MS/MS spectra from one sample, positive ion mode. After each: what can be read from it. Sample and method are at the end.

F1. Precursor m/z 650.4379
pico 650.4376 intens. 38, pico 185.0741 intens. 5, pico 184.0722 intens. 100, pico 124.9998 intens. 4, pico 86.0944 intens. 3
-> Tentatively the lipid PC 25:1;O (C33H64NO9P, [M+H]+). This scan alone may not settle the call. (p = 0.69). Observed at 582 s.
Annotated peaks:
- 124.9998 C2H6O4P+
- 184.0722 C5H15NO4P+
- 650.4376 C33H65NO9P+ precursor

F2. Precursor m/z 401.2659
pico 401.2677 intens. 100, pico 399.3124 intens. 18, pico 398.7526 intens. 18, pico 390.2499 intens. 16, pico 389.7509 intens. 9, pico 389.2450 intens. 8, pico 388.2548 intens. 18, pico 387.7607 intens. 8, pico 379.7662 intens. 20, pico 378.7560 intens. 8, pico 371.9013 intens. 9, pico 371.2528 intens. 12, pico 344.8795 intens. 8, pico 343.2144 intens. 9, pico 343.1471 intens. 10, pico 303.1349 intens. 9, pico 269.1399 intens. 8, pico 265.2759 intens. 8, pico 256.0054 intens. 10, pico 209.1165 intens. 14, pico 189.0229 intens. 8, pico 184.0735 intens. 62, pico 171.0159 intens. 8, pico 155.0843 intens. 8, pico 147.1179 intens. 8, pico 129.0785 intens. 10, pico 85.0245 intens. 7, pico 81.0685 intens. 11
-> Losses from the precursor: CH2O to 371.2528. Fragments with one fitting formula: 155.0843 C12H11+, 81.0685 C6H9+. No formula scored well. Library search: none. Observed at 583 s.

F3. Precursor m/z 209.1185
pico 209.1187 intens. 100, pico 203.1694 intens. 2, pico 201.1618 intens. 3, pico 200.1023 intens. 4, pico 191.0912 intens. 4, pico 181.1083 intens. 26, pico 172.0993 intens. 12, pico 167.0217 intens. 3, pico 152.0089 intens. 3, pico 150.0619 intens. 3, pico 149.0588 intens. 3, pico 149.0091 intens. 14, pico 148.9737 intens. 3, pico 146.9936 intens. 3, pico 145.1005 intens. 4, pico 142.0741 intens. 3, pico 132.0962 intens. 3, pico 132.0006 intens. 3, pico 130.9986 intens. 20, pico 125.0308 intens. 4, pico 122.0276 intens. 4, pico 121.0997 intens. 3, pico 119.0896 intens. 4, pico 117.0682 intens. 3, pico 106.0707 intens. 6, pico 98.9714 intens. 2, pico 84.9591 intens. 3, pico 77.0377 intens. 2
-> Fragments with one fitting formula: 145.1005 C11H13+. No formula scored well. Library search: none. Observed at 584 s.

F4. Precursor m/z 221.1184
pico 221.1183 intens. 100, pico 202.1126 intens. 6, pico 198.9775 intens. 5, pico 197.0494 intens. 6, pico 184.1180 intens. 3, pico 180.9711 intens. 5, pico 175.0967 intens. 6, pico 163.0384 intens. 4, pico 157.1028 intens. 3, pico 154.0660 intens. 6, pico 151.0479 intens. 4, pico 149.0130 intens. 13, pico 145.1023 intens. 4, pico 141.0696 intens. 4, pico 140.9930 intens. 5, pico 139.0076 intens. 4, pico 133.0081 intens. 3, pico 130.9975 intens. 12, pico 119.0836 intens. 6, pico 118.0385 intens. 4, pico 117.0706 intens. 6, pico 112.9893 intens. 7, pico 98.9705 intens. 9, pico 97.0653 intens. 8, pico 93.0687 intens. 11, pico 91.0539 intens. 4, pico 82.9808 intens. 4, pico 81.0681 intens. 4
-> Losses from the precursor: CH2O2 + H2O to 157.1028. Fragments with one fitting formula: 91.0539 C7H7+. No formula scored well. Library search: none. Observed at 584 s.

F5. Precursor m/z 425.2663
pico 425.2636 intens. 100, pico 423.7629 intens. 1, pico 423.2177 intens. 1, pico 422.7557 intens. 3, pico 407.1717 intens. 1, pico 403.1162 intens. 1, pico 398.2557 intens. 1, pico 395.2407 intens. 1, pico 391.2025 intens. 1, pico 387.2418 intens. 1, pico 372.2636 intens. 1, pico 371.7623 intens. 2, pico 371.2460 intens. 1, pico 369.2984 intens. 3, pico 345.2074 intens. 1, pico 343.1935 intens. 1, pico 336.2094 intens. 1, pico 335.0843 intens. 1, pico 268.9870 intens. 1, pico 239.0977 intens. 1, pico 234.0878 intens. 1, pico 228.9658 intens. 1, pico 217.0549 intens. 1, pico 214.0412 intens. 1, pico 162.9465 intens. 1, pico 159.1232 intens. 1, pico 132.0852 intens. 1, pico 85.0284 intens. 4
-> Best ion formula, uncertain: C25H38NaO4+. This ion alone may not settle the call. Observed at 584 s.

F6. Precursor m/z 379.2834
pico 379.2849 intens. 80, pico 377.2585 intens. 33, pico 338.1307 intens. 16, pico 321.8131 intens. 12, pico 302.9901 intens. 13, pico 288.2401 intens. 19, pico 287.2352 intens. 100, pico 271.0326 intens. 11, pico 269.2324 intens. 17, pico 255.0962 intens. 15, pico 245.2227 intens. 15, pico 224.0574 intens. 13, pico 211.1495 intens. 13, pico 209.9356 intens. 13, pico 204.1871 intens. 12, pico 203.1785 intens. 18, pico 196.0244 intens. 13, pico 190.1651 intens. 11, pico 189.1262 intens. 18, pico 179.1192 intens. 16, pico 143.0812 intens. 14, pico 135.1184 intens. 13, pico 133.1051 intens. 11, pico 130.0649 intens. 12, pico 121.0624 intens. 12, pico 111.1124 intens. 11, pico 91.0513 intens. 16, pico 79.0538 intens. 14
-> Fragments with one fitting formula: 130.0649 C9H8N+, 79.0538 C6H7+. No formula scored well. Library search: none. Observed at 586 s.

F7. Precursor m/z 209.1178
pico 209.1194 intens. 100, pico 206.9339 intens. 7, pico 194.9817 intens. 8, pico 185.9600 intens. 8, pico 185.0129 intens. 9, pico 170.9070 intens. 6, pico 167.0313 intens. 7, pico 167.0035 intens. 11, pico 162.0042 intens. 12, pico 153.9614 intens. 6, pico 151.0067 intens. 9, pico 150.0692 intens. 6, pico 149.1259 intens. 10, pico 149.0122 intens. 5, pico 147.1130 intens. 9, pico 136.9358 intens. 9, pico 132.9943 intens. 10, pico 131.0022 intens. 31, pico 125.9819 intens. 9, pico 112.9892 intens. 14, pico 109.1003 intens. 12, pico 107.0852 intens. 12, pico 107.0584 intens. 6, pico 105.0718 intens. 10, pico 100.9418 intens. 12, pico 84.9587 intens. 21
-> Fragments with one fitting formula: 109.1003 C8H13+, 107.0852 C8H11+. No formula scored well. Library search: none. Observed at 586 s.

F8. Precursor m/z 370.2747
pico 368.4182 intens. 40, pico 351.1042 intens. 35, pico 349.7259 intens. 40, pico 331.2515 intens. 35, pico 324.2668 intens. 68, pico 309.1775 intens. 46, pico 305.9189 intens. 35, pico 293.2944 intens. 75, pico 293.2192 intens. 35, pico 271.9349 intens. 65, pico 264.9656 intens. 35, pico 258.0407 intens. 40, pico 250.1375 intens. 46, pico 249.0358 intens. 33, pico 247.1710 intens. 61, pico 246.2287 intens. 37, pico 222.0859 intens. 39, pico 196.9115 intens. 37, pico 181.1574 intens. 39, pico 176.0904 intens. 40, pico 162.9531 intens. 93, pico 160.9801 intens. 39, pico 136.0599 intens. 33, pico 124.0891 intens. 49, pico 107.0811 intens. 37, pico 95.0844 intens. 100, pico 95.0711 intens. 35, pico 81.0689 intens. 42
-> Losses from the precursor: CH2O2 to 324.2668. Fragments with one fitting formula: 95.0844 C7H11+, 81.0689 C6H9+. No formula scored well. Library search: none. Observed at 588 s.

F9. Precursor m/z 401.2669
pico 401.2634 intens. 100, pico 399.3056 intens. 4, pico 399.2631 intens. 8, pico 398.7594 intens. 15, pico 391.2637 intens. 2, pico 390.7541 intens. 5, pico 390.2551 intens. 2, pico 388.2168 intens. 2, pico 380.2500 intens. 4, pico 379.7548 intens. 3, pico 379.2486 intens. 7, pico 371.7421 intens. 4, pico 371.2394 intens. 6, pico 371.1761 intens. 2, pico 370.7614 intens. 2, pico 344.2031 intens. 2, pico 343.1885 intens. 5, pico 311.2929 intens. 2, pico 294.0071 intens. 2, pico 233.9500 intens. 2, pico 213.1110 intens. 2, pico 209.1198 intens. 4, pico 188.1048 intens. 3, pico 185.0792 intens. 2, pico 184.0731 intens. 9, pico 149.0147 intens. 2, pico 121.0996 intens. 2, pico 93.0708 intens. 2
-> Fragments with one fitting formula: 121.0996 C9H13+. No formula scored well. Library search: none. Observed at 588 s.

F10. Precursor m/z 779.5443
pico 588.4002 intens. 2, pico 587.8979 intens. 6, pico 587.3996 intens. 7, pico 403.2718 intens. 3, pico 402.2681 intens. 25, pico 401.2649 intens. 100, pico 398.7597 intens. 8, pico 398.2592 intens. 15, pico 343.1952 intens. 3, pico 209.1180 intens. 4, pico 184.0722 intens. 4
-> Best ion formula, uncertain: C46H76NaO8+. This scan alone may not settle the call. (p = 0.62). Observed at 589 s.

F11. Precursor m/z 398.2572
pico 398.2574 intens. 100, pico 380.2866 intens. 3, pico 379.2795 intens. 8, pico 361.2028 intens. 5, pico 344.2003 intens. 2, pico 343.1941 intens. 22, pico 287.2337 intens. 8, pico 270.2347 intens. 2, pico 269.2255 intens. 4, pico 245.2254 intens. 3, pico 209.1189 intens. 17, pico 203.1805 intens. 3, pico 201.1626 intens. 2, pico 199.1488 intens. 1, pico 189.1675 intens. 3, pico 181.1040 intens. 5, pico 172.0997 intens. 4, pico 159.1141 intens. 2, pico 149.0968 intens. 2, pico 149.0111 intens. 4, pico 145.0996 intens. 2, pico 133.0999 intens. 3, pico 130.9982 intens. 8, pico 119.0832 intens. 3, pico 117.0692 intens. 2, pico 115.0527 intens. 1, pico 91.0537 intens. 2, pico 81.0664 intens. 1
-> Fragments with one fitting formula: 145.0996 C11H13+, 133.0999 C10H13+, 117.0692 C9H9+, 115.0527 C9H7+, 91.0537 C7H7+. No formula scored well. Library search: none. Observed at 590 s.

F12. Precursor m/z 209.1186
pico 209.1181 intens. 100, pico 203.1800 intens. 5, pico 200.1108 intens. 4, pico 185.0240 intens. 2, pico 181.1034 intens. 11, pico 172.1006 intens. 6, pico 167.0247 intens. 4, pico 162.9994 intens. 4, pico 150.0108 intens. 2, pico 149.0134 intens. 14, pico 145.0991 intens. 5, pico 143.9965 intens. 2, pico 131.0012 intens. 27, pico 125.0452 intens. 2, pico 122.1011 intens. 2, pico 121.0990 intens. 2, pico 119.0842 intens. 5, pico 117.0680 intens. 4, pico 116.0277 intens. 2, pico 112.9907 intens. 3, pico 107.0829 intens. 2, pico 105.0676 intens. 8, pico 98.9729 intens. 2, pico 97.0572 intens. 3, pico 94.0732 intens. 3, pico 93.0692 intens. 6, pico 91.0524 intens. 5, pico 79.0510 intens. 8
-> No formula scored well. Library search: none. Observed at 591 s.

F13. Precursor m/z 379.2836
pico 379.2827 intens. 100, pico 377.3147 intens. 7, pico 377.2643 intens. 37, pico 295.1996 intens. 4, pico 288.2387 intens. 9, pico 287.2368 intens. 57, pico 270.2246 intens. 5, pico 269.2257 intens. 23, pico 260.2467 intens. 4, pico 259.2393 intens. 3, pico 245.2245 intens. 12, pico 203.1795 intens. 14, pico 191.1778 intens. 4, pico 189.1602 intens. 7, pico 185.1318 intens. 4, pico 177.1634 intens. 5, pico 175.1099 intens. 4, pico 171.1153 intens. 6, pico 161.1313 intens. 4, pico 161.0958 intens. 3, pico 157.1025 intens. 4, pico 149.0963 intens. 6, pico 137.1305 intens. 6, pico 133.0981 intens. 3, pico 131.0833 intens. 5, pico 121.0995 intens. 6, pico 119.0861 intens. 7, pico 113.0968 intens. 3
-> Likely formula C23H38O4 ([M+H]+, ion C23H39O4+). (p = 0.95). Observed at 591 s.
Annotated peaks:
- 121.0995 C9H13+
- 161.0958 C11H13O+
- 161.1313 C12H17+
- 171.1153 C13H15+
- 175.1099 C12H15O+
- 177.1634 C13H21+
- 185.1318 C14H17+
- 191.1778 C14H23+
- 245.2245 C18H29+
- 259.2393 C19H31+
- 269.2257 C20H29+
- 287.2368 C20H31O+ (C3H8O3 lost)
- 379.2827 C23H39O4+ precursor

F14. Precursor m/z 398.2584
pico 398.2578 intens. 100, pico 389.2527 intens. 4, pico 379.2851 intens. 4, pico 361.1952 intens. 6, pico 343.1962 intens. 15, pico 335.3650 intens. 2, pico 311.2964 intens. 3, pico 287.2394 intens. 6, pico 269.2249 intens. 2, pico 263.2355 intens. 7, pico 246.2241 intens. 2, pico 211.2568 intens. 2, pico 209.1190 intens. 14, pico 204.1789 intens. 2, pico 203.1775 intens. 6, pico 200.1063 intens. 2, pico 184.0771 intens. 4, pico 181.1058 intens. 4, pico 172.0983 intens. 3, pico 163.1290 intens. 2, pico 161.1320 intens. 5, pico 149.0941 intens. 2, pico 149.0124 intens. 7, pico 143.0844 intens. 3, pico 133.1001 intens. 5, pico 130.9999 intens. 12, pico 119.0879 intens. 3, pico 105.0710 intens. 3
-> Fragments with one fitting formula: 161.1320 C12H17+, 143.0844 C11H11+, 133.1001 C10H13+. No formula scored well. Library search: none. Observed at 591 s.

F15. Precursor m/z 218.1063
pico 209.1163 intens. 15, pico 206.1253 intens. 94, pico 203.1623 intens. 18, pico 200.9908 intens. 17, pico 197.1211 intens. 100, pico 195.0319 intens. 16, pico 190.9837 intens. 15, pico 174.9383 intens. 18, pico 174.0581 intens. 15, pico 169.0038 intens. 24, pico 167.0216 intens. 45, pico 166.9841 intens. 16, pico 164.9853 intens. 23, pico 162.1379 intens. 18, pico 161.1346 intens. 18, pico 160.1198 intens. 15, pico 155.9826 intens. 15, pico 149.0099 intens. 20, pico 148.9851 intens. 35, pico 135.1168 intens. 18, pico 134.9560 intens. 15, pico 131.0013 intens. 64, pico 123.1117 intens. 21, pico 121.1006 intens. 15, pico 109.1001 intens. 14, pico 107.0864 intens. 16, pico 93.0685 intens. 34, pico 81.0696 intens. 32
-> Fragments with one fitting formula: 109.1001 C8H13+, 81.0696 C6H9+. No formula scored well. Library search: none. Observed at 591 s.

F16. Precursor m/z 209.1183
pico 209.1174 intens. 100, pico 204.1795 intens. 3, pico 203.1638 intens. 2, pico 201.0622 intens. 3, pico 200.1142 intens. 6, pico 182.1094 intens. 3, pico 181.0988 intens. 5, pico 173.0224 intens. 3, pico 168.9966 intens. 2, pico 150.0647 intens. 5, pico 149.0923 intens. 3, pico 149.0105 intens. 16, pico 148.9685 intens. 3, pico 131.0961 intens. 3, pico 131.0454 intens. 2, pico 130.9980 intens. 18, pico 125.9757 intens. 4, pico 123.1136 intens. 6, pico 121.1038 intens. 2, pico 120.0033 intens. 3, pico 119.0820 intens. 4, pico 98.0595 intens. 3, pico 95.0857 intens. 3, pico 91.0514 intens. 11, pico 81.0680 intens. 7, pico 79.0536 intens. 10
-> Fragments with one fitting formula: 95.0857 C7H11+, 79.0536 C6H7+. No formula scored well. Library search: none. Observed at 592 s.

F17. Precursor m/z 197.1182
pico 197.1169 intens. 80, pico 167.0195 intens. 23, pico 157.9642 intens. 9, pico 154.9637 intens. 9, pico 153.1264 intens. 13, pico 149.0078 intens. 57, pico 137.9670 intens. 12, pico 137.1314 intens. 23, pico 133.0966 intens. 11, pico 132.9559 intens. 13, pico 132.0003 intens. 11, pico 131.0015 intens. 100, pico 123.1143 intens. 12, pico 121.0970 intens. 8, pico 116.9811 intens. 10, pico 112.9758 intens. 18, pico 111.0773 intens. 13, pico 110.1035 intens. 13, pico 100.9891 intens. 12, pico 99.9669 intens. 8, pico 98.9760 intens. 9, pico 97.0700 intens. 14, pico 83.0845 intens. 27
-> Fragments with one fitting formula: 83.0845 C6H11+. No formula scored well. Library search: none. Observed at 593 s.

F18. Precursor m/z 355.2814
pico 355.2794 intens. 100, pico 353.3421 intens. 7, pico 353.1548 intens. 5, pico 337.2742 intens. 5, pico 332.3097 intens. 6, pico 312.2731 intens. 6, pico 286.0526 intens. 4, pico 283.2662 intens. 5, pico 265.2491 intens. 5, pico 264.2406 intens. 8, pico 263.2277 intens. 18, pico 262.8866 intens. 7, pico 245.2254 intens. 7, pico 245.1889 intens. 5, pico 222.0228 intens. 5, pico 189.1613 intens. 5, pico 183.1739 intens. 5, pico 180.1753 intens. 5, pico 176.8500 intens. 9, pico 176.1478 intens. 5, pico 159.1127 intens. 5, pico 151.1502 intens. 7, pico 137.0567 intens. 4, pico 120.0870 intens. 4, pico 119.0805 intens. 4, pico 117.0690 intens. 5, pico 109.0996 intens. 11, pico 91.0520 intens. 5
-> Losses from the precursor: HNCO to 312.2731. Fragments with one fitting formula: 119.0805 C4H11N2O2+, 117.0690 C9H9+. No formula scored well. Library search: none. Observed at 594 s.

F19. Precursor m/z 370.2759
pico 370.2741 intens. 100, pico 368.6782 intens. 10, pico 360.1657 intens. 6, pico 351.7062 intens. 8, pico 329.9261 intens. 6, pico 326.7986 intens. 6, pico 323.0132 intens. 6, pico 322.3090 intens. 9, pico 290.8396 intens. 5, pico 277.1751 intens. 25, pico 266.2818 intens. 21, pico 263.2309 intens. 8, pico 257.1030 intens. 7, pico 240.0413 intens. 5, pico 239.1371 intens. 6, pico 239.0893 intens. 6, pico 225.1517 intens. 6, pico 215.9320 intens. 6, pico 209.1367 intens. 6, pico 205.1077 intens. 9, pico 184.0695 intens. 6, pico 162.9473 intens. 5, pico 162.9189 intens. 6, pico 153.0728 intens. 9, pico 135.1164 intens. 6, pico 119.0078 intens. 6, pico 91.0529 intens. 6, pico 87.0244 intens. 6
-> Fragments with one fitting formula: 135.1164 C10H15+, 91.0529 C7H7+. No formula scored well. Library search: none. Observed at 594 s.

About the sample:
Organism: Mus musculus
MS platform: maXis
Preparation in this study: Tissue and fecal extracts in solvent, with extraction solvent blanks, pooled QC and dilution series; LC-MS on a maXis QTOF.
Title: CalTech murine model autism study
Accession: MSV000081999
